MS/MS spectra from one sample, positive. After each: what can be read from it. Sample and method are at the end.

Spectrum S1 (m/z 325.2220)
m=55.0547 i=13.4 "C4H7+"
m=57.0339 i=63.4 "C3H5O+"
m=59.0496 i=41.5 "C3H7O+"
m=73.0286 i=19.3 "C3H5O2+"
m=75.0443 i=45.8 "C3H7O2+"
m=83.0856 i=17.8 "C6H11+"
m=97.0648 i=10.5 "C6H9O+"
m=99.0805 i=10.1 "C6H11O+"
m=113.0598 i=10.5 "C6H9O2+"
m=115.0755 i=29.5 "C6H11O2+"
m=126.0915 i=82.1
m=133.0861 i=34.5 "C6H13O3+"
m=136.0759 i=14.2
m=164.0705 i=100.0
m=165.0739 i=13.9
m=173.1173 i=11.3 "C9H17O3+"
m=182.0814 i=77.3
m=183.0848 i=9.4
ID: The ion is C15H33O7+. This ion alone may not settle the call. tR 164 s.

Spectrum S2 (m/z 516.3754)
m=55.0547 i=4.5 "C4H7+"
m=57.0340 i=85.5 "C3H5O+"
m=59.0496 i=100.0 "C3H7O+"
m=69.0702 i=5.8 "C5H9+"
m=73.0286 i=23.5 "C3H5O2+"
m=75.0443 i=52.7 "C3H7O2+"
m=91.0390 i=5.4 "C3H7O3+"
m=97.0647 i=13.1 "C6H9O+"
m=99.0804 i=12.7 "C6H11O+"
m=113.0598 i=19.9 "C6H9O2+"
m=115.0755 i=37.1 "C6H11O2+"
m=117.0911 i=21.6 "C6H13O2+"
m=133.0862 i=44.2 "C6H13O3+"
m=173.1175 i=21.7 "C9H17O3+"
m=180.1018 i=5.7 "C10H14NO2+"
m=191.1281 i=18.1 "C9H19O4+"
m=249.1697 i=8.8 "C12H25O5+"
m=281.0761 i=12.2
ID: Likely formula C24H50O10 ([M+NH4]+, ion C24H54NO10+). tR 210 s.

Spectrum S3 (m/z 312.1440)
m=93.0698 i=7.9 "C7H9+"
m=96.0809 i=5.6 "C6H10N+"
m=109.0649 i=5.6 "C7H9O+"
m=124.0759 i=100.0 "C7H10NO+"
m=125.0793 i=7.9
m=138.0919 i=17.2 "C8H12NO+"
m=166.0863 i=43.1 "C9H12NO2+"
m=168.1021 i=8.4 "C9H14NO2+"
m=194.1177 i=5.7 "C11H16NO2+"
m=206.1180 i=6.2 "C12H16NO2+"
m=234.1122 i=14.2 "C13H16NO3+"
m=253.0859 i=5.6
m=267.1015 i=5.6
m=276.1226 i=17.0 "C15H18NO4+"
m=277.0861 i=15.2
m=294.1334 i=26.2 "C15H20NO5+"
m=295.0965 i=35.1
m=312.1432 i=17.0 "C15H22NO6+ (precursor)"
ID: Likely formula C15H21NO6 ([M+H]+, ion C15H22NO6+). tR 179 s.

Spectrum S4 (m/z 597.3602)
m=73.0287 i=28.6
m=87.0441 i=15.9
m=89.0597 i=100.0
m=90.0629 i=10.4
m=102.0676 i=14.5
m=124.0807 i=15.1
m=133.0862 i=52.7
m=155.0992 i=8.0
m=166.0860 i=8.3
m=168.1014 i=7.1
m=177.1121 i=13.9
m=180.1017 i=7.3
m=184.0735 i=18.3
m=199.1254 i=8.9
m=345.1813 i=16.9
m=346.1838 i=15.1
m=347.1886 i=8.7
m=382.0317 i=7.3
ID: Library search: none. No confident formula. Low-mass fragments fit 133.0862 C6H13O3+, 89.0597 C4H9O2+, 87.0441 C4H7O2+, 73.0287 C3H5O2+. tR 208 s.

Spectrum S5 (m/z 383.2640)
m=57.0340 i=100.0 "C3H5O+"
m=59.0496 i=89.4 "C3H7O+"
m=69.0702 i=7.8 "C5H9+"
m=72.0811 i=4.8
m=73.0287 i=31.8 "C3H5O2+"
m=73.0651 i=6.1 "C4H9O+"
m=75.0443 i=64.7 "C3H7O2+"
m=97.0649 i=13.9 "C6H9O+"
m=99.0804 i=16.9 "C6H11O+"
m=113.0598 i=17.9 "C6H9O2+"
m=115.0755 i=39.2 "C6H11O2+"
m=117.0911 i=10.9 "C6H13O2+"
m=133.0862 i=44.3 "C6H13O3+"
m=173.1174 i=15.8 "C9H17O3+"
m=191.1282 i=18.9 "C9H19O4+"
m=220.1332 i=11.7
m=237.1597 i=4.8
m=249.1696 i=7.5 "C12H25O5+"
ID: Likely formula C18H38O8 ([M+H]+, ion C18H39O8+). Likely class: Organooxygen compounds. tR 178 s.

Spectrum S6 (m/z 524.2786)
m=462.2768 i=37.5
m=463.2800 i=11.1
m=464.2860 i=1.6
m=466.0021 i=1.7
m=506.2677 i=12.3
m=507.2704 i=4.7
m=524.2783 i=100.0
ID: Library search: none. Candidate ion formulas, none certain: C26H42N3O6S+ 0.31. Losses from the precursor: H2O to 506.2677. tR 227 s.

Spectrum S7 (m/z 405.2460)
m=84.0808 i=3.8
m=86.0965 i=4.4
m=89.0598 i=3.6 "C4H9O2+"
m=107.0492 i=3.9 "C7H7O+"
m=131.0494 i=5.7 "C9H7O+"
m=133.0651 i=4.0 "C9H9O+"
m=151.0753 i=3.0 "C9H11O2+"
m=161.0595 i=6.6 "C10H9O2+"
m=163.0751 i=13.1 "C10H11O2+"
m=167.0703 i=67.5 "C9H11O3+"
m=168.0737 i=5.5
m=175.0755 i=14.1 "C11H11O2+"
m=176.0793 i=2.8
m=181.0862 i=4.7 "C10H13O3+"
m=193.0862 i=17.2 "C11H13O3+"
m=219.0652 i=16.5
m=247.0603 i=4.3
m=405.2457 i=100.0 "C18H38NaO8+ (precursor)"
ID: Likely formula C18H38O8 ([M+Na]+, ion C18H38NaO8+). Likely class: Organooxygen compounds. This ion alone may not settle the call. tR 179 s.
